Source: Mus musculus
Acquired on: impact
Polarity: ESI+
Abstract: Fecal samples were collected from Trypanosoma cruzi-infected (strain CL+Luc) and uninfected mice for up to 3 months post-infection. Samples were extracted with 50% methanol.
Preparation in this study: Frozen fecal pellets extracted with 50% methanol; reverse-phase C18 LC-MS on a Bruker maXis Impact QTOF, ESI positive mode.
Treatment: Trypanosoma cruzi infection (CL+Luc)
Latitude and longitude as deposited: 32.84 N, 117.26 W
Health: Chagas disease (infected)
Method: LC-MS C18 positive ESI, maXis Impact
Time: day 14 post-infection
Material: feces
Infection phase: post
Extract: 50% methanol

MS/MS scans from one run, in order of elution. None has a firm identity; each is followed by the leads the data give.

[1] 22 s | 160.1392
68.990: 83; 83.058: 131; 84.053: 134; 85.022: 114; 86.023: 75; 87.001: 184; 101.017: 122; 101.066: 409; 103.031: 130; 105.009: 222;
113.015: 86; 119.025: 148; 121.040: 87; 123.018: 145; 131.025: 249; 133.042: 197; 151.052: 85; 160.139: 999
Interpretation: Precursor loses C3H9N to 101.066. No confident formula. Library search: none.

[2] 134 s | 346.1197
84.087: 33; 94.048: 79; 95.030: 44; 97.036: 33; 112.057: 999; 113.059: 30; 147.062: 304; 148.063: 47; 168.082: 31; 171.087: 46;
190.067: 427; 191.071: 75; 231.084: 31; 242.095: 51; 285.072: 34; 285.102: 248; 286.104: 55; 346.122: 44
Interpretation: Candidate ion formulas, none certain: C15H19F3N3OS+, score 0.47. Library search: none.

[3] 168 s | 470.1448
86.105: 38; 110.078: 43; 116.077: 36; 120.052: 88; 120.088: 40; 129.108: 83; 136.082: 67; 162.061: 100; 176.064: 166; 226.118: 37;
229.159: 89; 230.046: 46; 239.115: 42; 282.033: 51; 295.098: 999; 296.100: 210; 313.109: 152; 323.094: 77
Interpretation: Best ion formula, uncertain: C20H20N7O7+.
Chance of each structure for C20H19N7O7 [M+H]+: 0.40 N=c1nc(O)c2nc(CN(C=O)c3ccc(C(=O)NC(CCC(=O)O)C(=O)O)cc3)cnc2[nH]1; 0.60 not listed

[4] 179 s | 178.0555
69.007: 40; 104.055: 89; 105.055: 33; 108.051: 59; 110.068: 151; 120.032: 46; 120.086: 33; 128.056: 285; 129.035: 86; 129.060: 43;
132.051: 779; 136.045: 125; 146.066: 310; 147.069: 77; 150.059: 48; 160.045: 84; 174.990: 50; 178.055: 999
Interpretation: Best ion formula, uncertain: C6H12NO3S+. A better scan would help confirm this.

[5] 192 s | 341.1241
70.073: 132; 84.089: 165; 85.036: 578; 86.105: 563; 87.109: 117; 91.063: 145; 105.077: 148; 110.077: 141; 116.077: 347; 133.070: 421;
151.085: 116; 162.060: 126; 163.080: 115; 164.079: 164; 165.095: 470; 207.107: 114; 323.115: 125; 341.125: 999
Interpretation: Precursor loses H2O to 323.115. No confident formula. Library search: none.
